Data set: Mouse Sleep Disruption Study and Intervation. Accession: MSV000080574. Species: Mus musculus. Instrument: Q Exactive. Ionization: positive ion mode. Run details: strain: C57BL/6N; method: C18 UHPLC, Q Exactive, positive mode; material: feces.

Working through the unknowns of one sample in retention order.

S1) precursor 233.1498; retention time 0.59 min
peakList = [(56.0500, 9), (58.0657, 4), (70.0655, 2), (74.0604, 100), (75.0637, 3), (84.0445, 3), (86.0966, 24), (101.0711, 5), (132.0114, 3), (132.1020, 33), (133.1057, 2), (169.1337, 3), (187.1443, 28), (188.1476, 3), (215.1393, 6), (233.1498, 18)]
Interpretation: C10H21N2O4+; most likely C10H20N2O4 as [M+H]+. No structure assigned. Class: Carboxylic acids and derivatives. Confidence 0.99.
Candidates for C10H20N2O4 [M+H]+, with the chance of each: 0.30 Threonylleucine, CC(C)CC(NC(=O)C(N)C(C)O)C(=O)O; 0.10 Thr-Ile, CCC(C)C(NC(=O)C(N)C(C)O)C(=O)O; 0.60 not listed
Fragment ions: 233.1498 = C10H21N2O4+ precursor; 215.1393 = C10H19N2O3+ (H2O lost); 187.1443 = C9H19N2O2+ (CH2O2 lost); 132.1020 = C6H14NO2+ (C4H7NO2 lost); 101.0711 = C4H9N2O+ (C6H12O3 lost); 86.0966 = C5H12N+ (C5H9NO4 lost); 74.0604 = C3H8NO+ (C7H13NO3 lost); 56.0500 = C3H6N+ (C7H15NO4 lost)

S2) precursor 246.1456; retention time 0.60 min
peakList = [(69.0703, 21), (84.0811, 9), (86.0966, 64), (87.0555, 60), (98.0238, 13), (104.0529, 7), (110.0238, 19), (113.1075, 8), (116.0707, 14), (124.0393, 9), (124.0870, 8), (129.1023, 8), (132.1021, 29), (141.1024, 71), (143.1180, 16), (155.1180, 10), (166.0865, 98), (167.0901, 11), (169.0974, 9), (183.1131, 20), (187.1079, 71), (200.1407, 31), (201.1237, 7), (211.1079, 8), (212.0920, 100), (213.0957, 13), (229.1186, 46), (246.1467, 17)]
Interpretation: C10H20N3O4+; most likely C10H19N3O4 as [M+H]+. No structure assigned. Class: Carboxylic acids and derivatives. Confidence 0.97.
Candidates for C10H19N3O4 [M+H]+, with the chance of each: 0.18 Asparaginyl-Isoleucine, CCC(C)C(NC(=O)C(N)CC(N)=O)C(=O)O; 0.04 Asn-Leu, CC(C)CC(NC(=O)C(N)CC(N)=O)C(=O)O; 0.78 not listed
Fragment ions: 246.1467 = C10H20N3O4+ precursor; 229.1186 = C10H17N2O4+ (NH3 lost); 211.1079 = C10H15N2O3+ (H2O + NH3 lost); 201.1237 = C9H17N2O3+ (CH3NO lost); 200.1407 = C9H18N3O2+ (CH2O2 lost); 187.1079 = C8H15N2O3+ (C2H5NO lost); 183.1131 = C9H15N2O2+ (CH5NO2 lost); 169.0974 = C8H13N2O2+ (C2H7NO2 lost); 166.0865 = C9H12NO2+ (CH8N2O2 lost); 155.1180 = C8H15N2O+ (C2H5NO3 lost); 143.1180 = C7H15N2O+ (C3H5NO3 lost); 141.1024 = C7H13N2O+ (C3H7NO3 lost); 132.1021 = C6H14NO2+ (C4H6N2O2 lost); 129.1023 = C6H13N2O+ (C4H7NO3 lost); 124.0870 = C6H10N3+ (C4H10O4 lost); 124.0393 = C6H6NO2+ (C4H14N2O2 lost); 116.0707 = C5H10NO2+ (C5H10N2O2 lost); 113.1075 = C6H13N2+ (C4H7NO4 lost); 110.0238 = C5H4NO2+ (C5H16N2O2 lost); 98.0238 = C4H4NO2+ (C6H16N2O2 lost); 87.0555 = C3H7N2O+ (C7H13NO3 lost); 86.0966 = C5H12N+ (C5H8N2O4 lost); 84.0811 = C5H10N+ (C5H10N2O4 lost); 69.0703 = C5H9+ (C5H11N3O4 lost)

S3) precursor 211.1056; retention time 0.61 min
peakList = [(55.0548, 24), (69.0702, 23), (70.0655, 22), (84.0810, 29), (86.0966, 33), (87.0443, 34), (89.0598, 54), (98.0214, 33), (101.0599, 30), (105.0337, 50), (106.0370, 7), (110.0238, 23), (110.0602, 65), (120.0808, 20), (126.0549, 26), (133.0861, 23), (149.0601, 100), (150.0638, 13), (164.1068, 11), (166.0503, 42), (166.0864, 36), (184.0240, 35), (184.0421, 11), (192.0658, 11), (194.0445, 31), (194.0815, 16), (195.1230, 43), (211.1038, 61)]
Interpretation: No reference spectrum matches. Formula: undetermined. Fragments with one fitting formula: 89.0598 C4H9O2+, 87.0443 C4H7O2+, 86.0966 C5H12N+, 84.0810 C5H10N+, 70.0655 C4H8N+, 69.0702 C5H9+, 55.0548 C4H7+.

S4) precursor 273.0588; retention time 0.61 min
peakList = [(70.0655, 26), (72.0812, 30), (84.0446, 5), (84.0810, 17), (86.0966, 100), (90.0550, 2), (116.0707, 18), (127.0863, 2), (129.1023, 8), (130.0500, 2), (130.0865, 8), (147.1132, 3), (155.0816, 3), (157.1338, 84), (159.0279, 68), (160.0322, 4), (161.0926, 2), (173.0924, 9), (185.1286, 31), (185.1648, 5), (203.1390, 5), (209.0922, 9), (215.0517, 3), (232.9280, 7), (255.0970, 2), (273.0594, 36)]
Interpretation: Tentative composition C10H10N4NaO4+. Much of the strong signal is not assigned to this ion.

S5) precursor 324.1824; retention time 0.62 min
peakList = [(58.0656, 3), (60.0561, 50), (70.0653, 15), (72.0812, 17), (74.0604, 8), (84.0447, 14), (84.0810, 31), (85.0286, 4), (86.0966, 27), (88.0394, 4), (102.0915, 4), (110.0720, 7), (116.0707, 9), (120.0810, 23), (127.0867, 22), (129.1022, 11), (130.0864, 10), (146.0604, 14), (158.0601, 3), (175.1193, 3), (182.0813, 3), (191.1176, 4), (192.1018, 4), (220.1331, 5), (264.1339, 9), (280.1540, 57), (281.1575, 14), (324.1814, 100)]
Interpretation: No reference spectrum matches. Tentative formulas, best first: C17H26NO5+ 0.10. Fragments with one fitting formula: 120.0810 C8H10N+, 116.0707 C5H10NO2+, 88.0394 C3H6NO2+, 86.0966 C5H12N+, 85.0286 C4H5O2+, 84.0810 C5H10N+, 84.0447 C4H6NO+, 74.0604 C3H8NO+, 72.0812 C4H10N+, 70.0653 C4H8N+, 58.0656 C3H8N+.

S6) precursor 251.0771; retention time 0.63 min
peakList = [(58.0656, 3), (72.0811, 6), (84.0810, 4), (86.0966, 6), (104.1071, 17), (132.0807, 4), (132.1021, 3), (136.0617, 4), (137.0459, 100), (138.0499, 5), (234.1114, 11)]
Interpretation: The ion is C10H11N4O4+. Class: Imidazopyrimidines. Confidence 0.91.
Candidates, with the chance of each: 0.30 Inosine, O=c1nc[nH]c2c1ncn2C1OC(CO)C(O)C1O as [M+H-H2O]+; 0.11 O=c1[nH]cnc2c1ncn2C1OC(CO)=CC1O as [M+H]+; 0.03 O=c1[nH]cnc2c1ncn2C1C=C(O)C(CO)O1 as [M+H]+ (in silico); 0.56 not listed
Fragment ions: 137.0459 = C5H5N4O+ (C5H6O3 lost); 132.0807 = C9H10N+ (CHN3O4 lost)

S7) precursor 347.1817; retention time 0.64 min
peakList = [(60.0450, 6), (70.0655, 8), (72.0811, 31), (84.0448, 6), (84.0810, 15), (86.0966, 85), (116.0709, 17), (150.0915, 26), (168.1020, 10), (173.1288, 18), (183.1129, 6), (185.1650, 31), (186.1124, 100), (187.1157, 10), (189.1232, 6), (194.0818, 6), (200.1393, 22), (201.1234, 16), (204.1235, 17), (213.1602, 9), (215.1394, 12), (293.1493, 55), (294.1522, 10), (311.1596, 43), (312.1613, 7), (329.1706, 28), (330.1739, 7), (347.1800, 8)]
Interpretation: C15H27N2O7+; most likely C15H26N2O7 as [M+H]+. No structure assigned. Class: Carboxylic acids and derivatives. Confidence 0.74.
Fragment ions: 347.1800 = C15H27N2O7+ precursor; 329.1706 = C15H25N2O6+ (H2O lost); 311.1596 = C15H23N2O5+ (2 H2O lost); 293.1493 = C15H21N2O4+ (3 H2O lost); 215.1394 = C10H19N2O3+ (C5H8O4 lost); 213.1602 = C11H21N2O2+ (C4H6O5 lost); 204.1235 = C9H18NO4+ (C6H9NO3 lost); 201.1234 = C9H17N2O3+ (C6H10O4 lost); 189.1232 = C8H17N2O3+ (C7H10O4 lost); 186.1124 = C9H16NO3+ (C6H11NO4 lost); 185.1650 = C10H21N2O+ (C5H6O6 lost); 183.1129 = C9H15N2O2+ (C6H12O5 lost); 173.1288 = C8H17N2O2+ (C7H10O5 lost); 168.1020 = C9H14NO2+ (C6H13NO5 lost); 150.0915 = C9H12NO+ (C6H15NO6 lost); 116.0709 = C5H10NO2+; 86.0966 = C5H12N+; 84.0810 = C5H10N+; 84.0448 = C4H6NO+; 72.0811 = C4H10N+; 70.0655 = C4H8N+; 60.0450 = C2H6NO+

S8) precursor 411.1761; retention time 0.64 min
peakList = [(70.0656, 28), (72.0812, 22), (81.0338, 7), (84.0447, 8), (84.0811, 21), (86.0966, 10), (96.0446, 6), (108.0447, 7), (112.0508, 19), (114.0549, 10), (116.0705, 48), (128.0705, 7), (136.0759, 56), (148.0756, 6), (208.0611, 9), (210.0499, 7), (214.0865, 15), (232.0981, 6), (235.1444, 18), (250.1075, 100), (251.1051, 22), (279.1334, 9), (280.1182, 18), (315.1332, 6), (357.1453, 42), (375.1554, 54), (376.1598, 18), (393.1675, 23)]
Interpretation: C19H27N2O8+; most likely C19H26N2O8 as [M+H]+. No structure assigned. Confidence 0.73.
Candidates for C19H26N2O8 [M+H]+, with the chance of each: 0.17 O=C(O)C1CCCN1C(=O)C(Cc1ccc(O)cc1)NCC1(O)OCC(O)C1O (in silico); 0.83 not listed
Fragment ions: 393.1675 = C19H25N2O7+ (H2O lost); 375.1554 = C19H23N2O6+ (2 H2O lost); 357.1453 = C19H21N2O5+ (3 H2O lost); 315.1332 = C17H19N2O4+ (C2H8O4 lost); 280.1182 = C14H18NO5+ (C5H9NO3 lost); 279.1334 = C14H19N2O4+ (C5H8O4 lost); 250.1075 = C13H16NO4+ (C6H11NO4 lost); 235.1444 = C13H19N2O2+ (C6H8O6 lost); 232.0981 = C13H14NO3+ (C6H13NO5 lost); 214.0865 = C13H12NO2+ (C6H15NO6 lost); 208.0611 = C10H10NO4+; 148.0756 = C9H10NO+; 136.0759 = C8H10NO+; 128.0705 = C6H10NO2+; 116.0705 = C5H10NO2+; 114.0549 = C5H8NO2+; 108.0447 = C6H6NO+; 96.0446 = C5H6NO+; 86.0966 = C5H12N+; 84.0811 = C5H10N+; 84.0447 = C4H6NO+; 81.0338 = C5H5O+; 72.0812 = C4H10N+; 70.0656 = C4H8N+

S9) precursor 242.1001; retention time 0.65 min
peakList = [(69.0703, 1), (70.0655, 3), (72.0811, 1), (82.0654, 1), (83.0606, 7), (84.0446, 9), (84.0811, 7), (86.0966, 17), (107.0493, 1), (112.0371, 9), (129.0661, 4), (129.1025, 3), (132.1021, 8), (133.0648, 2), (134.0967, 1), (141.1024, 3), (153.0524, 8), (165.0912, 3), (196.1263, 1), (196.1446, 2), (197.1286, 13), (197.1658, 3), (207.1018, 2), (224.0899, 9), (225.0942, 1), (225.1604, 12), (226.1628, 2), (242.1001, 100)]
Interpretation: [M+Na]+ of C9H17NO5, probably pantothenic acid, CC(C)(CO)C(O)C(=O)NCCC(=O)O. Confidence 0.72.
Candidates for C9H17NO5 [M+Na]+, with the chance of each: 0.72 pantothenic acid, CC(C)(CO)C(O)C(=O)NCCC(=O)O; 0.28 not listed
Fragment ions: 242.1001 = C9H17NNaO5+ precursor; 224.0899 = C9H15NNaO4+ (H2O lost); 153.0524 = C6H10NaO3+ (C3H7NO2 lost); 133.0648 = C9H9O+ (H8NNaO4 lost); 132.1021 = C6H14NO2+ (C3H3NaO3 lost); 112.0371 = C3H7NNaO2+ (C6H10O3 lost); 107.0493 = C7H7O+ (C2H10NNaO4 lost); 86.0966 = C5H12N+ (C4H5NaO5 lost); 84.0811 = C5H10N+ (C4H7NaO5 lost); 84.0446 = C4H6NO+ (C5H11NaO4 lost); 82.0654 = C5H8N+ (C4H9NaO5 lost); 72.0811 = C4H10N+ (C5H7NaO5 lost); 70.0655 = C4H8N+ (C5H9NaO5 lost); 69.0703 = C5H9+ (C4H8NNaO5 lost)

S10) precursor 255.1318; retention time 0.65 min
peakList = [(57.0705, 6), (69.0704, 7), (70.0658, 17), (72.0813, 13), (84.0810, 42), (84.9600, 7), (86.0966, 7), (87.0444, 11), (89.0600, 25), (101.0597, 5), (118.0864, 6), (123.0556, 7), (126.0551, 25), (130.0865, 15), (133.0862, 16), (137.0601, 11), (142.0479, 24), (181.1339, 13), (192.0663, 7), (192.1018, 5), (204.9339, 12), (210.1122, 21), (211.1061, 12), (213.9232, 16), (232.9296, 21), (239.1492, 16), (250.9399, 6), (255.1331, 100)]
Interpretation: Tentative composition C10H20N2NaO4+. Confidence 0.57.
Fragment ions: 255.1331 = C10H20N2NaO4+ precursor; 211.1061 = C8H16N2NaO3+ (C2H4O lost); 181.1339 = C10H17N2O+ (H3NaO3 lost); 142.0479 = C4H9NNaO3+ (C6H11NO lost); 137.0601 = C8H9O2+ (C2H11N2NaO2 lost); 133.0862 = C6H13O3+ (C4H7N2NaO lost); 130.0865 = C6H12NO2+ (C4H8NNaO2 lost); 126.0551 = C6H8NO2+ (C4H12NNaO2 lost); 123.0556 = C6H7N2O+ (C4H13NaO3 lost); 118.0864 = C5H12NO2+ (C5H8NNaO2 lost); 101.0597 = C5H9O2+ (C5H11N2NaO2 lost); 89.0600 = C4H9O2+ (C6H11N2NaO2 lost); 87.0444 = C4H7O2+ (C6H13N2NaO2 lost); 86.0966 = C5H12N+ (C5H8NNaO4 lost); 84.0810 = C5H10N+ (C5H10NNaO4 lost); 72.0813 = C4H10N+ (C6H10NNaO4 lost); 70.0658 = C4H8N+ (C6H12NNaO4 lost); 69.0704 = C5H9+ (C5H11N2NaO4 lost); 57.0705 = C4H9+ (C6H11N2NaO4 lost)

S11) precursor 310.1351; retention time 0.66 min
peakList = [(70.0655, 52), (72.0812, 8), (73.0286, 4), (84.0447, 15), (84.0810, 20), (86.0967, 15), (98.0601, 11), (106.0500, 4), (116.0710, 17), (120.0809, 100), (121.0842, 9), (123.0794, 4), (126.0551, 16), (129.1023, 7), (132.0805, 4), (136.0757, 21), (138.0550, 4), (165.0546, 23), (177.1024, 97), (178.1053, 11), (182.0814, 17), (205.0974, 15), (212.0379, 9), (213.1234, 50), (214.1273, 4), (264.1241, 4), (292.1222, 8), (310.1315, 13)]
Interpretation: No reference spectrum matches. Formula: undetermined. Fragments with one fitting formula: 120.0809 C8H10N+, 86.0967 C5H12N+, 84.0810 C5H10N+, 84.0447 C4H6NO+, 72.0812 C4H10N+, 70.0655 C4H8N+.

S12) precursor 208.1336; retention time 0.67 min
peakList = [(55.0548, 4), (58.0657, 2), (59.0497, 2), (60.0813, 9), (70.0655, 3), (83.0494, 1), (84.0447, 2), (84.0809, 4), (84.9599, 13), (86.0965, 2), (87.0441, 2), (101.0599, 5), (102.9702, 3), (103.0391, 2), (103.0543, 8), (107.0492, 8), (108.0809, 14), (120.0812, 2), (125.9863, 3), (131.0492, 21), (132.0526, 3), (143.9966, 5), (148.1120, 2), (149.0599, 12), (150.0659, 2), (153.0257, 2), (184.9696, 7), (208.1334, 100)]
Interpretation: [M]+ of C12H18NO2, probably Phenylalanine betaine, C[N+](C)(C)C(Cc1ccccc1)C(=O)[O-]. Confidence 0.75.
Candidates for C12H17NO2 [M]+, with the chance of each: 0.75 Phenylalanine betaine, C[N+](C)(C)C(Cc1ccccc1)C(=O)[O-]; 0.25 not listed
Fragment ions: 208.1334 = C12H18NO2+ precursor; 149.0599 = C9H9O2+ (C3H9N lost); 148.1120 = C10H14N+ (C2H4O2 lost); 131.0492 = C9H7O+ (C3H11NO lost); 120.0812 = C8H10N+ phenylalanine immonium; 108.0809 = C7H10N+ (C5H8O2 lost); 107.0492 = C7H7O+ (C5H11NO lost); 103.0543 = C8H7+ (C4H11NO2 lost); 101.0599 = C5H9O2+ (C7H9N lost); 87.0441 = C4H7O2+ (C8H11N lost); 86.0965 = C5H12N+ (C7H6O2 lost); 84.0809 = C5H10N+ (C7H8O2 lost); 84.0447 = C4H6NO+ (C8H12O lost); 83.0494 = C5H7O+ (C7H11NO lost); 70.0655 = C4H8N+ (C8H10O2 lost); 60.0813 = C3H10N+ protonated trimethylamine; 59.0497 = C3H7O+ (C9H11NO lost); 58.0657 = C3H8N+ (C9H10O2 lost); 55.0548 = C4H7+ (C8H11NO2 lost)

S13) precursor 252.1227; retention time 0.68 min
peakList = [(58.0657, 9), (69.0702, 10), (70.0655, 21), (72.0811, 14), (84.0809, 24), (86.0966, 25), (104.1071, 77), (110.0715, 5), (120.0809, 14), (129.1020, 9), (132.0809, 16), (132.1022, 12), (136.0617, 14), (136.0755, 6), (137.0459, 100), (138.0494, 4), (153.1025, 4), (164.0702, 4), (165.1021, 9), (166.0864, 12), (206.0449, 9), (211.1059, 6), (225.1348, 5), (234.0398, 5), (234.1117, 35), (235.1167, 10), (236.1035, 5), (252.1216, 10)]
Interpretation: Tentative composition C13H18NO4+. The call may need more than this one scan. Confidence 0.79.
Fragment ions: 252.1216 = C13H18NO4+ precursor; 234.1117 = C13H16NO3+ (H2O lost); 166.0864 = C9H12NO2+ (C4H6O2 lost); 136.0755 = C8H10NO+ (C5H8O3 lost); 132.1022 = C6H14NO2+ (C7H4O2 lost); 132.0809 = C9H10N+ (C4H8O4 lost); 120.0809 = C8H10N+ (C5H8O4 lost); 104.1071 = C5H14NO+ (C8H4O3 lost); 86.0966 = C5H12N+ (C8H6O4 lost); 84.0809 = C5H10N+ (C8H8O4 lost); 72.0811 = C4H10N+ (C9H8O4 lost); 70.0655 = C4H8N+ (C9H10O4 lost); 69.0702 = C5H9+ (C8H9NO4 lost); 58.0657 = C3H8N+ (C10H10O4 lost)

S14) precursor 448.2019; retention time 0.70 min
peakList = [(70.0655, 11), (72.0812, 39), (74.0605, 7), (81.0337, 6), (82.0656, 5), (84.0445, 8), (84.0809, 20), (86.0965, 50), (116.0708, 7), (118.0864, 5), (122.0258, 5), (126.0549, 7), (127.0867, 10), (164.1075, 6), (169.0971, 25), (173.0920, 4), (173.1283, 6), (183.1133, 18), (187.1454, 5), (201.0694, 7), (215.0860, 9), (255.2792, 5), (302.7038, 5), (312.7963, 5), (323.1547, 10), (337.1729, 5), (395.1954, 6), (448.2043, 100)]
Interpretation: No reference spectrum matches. Tentative formulas, best first: C29H26N3O2+ 0.17. Fragments with one fitting formula: 173.0920 C7H13N2O3+, 164.1075 C10H14NO+, 118.0864 C5H12NO2+, 116.0708 C5H10NO2+, 86.0965 C5H12N+, 84.0809 C5H10N+, 84.0445 C4H6NO+, 82.0656 C5H8N+, 74.0605 C3H8NO+, 72.0812 C4H10N+, 70.0655 C4H8N+.

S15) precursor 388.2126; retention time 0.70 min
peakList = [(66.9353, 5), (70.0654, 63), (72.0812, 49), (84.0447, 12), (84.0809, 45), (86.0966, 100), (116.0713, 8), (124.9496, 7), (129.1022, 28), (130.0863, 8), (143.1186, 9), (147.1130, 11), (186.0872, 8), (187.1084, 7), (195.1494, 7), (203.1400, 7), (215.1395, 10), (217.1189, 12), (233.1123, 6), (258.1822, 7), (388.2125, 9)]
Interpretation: Tentative composition C22H30NO5+. The call may need more than this one scan. Confidence 0.53.

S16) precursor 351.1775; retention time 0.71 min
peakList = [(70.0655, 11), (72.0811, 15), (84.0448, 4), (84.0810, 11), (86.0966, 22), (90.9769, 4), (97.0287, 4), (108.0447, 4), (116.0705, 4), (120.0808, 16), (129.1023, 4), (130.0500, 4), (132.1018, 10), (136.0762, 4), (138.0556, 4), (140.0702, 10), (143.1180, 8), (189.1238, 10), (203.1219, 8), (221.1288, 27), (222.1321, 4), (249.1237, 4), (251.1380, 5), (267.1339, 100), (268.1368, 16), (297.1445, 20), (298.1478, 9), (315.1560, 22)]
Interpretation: C14H27N2O8+; most likely C14H26N2O8 as [M+H]+. No structure assigned. Class: Carboxylic acids and derivatives. Confidence 0.85.
Candidates for C14H26N2O8 [M+H]+, with the chance of each: 0.10 CC(C)CC(NC(=O)CNCC(=O)C(O)C(O)C(O)CO)C(=O)O (in silico); 0.03 CCC(C)C(NC(=O)CNCC(=O)C(O)C(O)C(O)CO)C(=O)O (in silico); 0.87 not listed
Fragment ions: 315.1560 = C14H23N2O6+ (2 H2O lost); 297.1445 = C14H21N2O5+ (3 H2O lost); 267.1339 = C13H19N2O4+ (CH8O4 lost); 251.1380 = C13H19N2O3+ (CH8O5 lost); 249.1237 = C13H17N2O3+ (CH10O5 lost); 221.1288 = C12H17N2O2+ (C2H10O6 lost); 189.1238 = C8H17N2O3+ (C6H10O5 lost); 143.1180 = C7H15N2O+; 140.0702 = C7H10NO2+; 136.0762 = C8H10NO+; 132.1018 = C6H14NO2+; 129.1023 = C6H13N2O+; 120.0808 = C8H10N+; 108.0447 = C6H6NO+; 97.0287 = C5H5O2+; 86.0966 = C5H12N+; 84.0810 = C5H10N+; 72.0811 = C4H10N+; 70.0655 = C4H8N+

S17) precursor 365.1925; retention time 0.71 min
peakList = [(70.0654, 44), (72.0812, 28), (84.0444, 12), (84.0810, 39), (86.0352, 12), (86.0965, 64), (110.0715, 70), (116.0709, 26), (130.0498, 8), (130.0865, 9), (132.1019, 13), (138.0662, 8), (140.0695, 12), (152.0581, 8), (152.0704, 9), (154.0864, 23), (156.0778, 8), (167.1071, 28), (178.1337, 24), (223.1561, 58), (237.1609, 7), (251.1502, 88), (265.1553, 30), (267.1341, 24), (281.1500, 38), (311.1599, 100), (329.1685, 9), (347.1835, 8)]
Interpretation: Tentative composition C15H29N2O8+. Confidence 0.52.
Fragment ions: 347.1835 = C15H27N2O7+ (H2O lost); 311.1599 = C15H23N2O5+ (3 H2O lost); 281.1500 = C14H21N2O4+ (CH8O4 lost); 267.1341 = C13H19N2O4+ (C2H10O4 lost); 265.1553 = C14H21N2O3+ (CH8O5 lost); 251.1502 = C11H23O6+ (C4H6N2O2 lost); 237.1609 = C13H21N2O2+ (C2H8O6 lost); 223.1561 = C13H21NO2+•; 167.1071 = C10H15O2+ (C5H14N2O6 lost); 154.0864 = C8H12NO2+; 152.0704 = C8H10NO2+; 132.1019 = C6H14NO2+; 130.0865 = C6H12NO2+; 130.0498 = C5H8NO3+; 116.0709 = C5H10NO2+; 86.0965 = C5H12N+; 84.0810 = C5H10N+; 84.0444 = C4H6NO+; 72.0812 = C4H10N+; 70.0654 = C4H8N+

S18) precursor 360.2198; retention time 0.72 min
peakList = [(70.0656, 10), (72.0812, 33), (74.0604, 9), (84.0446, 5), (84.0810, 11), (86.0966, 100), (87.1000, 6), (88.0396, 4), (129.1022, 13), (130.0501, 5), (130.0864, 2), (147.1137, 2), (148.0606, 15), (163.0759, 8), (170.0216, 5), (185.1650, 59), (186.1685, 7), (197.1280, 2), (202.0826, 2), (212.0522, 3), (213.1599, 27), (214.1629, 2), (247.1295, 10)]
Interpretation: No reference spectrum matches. Formula: undetermined. Fragments with one fitting formula: 86.0966 C5H12N+, 84.0810 C5H10N+, 74.0604 C3H8NO+, 72.0812 C4H10N+, 70.0656 C4H8N+.

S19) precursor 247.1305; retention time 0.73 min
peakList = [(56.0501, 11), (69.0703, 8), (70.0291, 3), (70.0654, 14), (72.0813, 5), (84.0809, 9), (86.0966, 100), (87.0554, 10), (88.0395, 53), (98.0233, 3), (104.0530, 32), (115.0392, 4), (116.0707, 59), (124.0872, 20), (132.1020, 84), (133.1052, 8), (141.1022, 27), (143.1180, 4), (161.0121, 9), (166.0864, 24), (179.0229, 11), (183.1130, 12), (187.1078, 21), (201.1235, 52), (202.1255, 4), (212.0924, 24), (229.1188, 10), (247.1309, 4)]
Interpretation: Tentatively Asp-Ile, CCC(C)C(NC(=O)C(N)CC(=O)O)C(=O)O or a related isomer (C10H18N2O5, [M+H]+). Class: Carboxylic acids and derivatives. Confidence 0.62.
Candidates for C10H18N2O5 [M+H]+, with the chance of each: 0.62 Asp-Ile, CCC(C)C(NC(=O)C(N)CC(=O)O)C(=O)O; 0.11 aspartylleucine, CC(C)CC(NC(=O)C(N)CC(=O)O)C(=O)O; 0.27 not listed
Fragment ions: 247.1309 = C10H19N2O5+ precursor; 229.1188 = C10H17N2O4+ (H2O lost); 212.0924 = C10H14NO4+ (H2O + NH3 lost); 201.1235 = C9H17N2O3+ (CH2O2 lost); 187.1078 = C8H15N2O3+ (C2H4O2 lost); 183.1130 = C9H15N2O2+ (CH2O2 + H2O lost); 166.0864 = C9H12NO2+ (CH7NO3 lost); 141.1022 = C7H13N2O+ (C3H6O4 lost); 132.1020 = C6H14NO2+ (C4H5NO3 lost); 116.0707 = C5H10NO2+ (C5H9NO3 lost); 88.0395 = C3H6NO2+ (C7H13NO3 lost); 87.0554 = C3H7N2O+ (C7H12O4 lost); 86.0966 = C5H12N+ (C5H7NO5 lost); 84.0809 = C5H10N+ (C5H9NO5 lost); 72.0813 = C4H10N+ (C6H9NO5 lost); 70.0654 = C4H8N+ (C6H11NO5 lost); 69.0703 = C5H9+ (C5H10N2O5 lost); 56.0501 = C3H6N+ (C7H13NO5 lost)
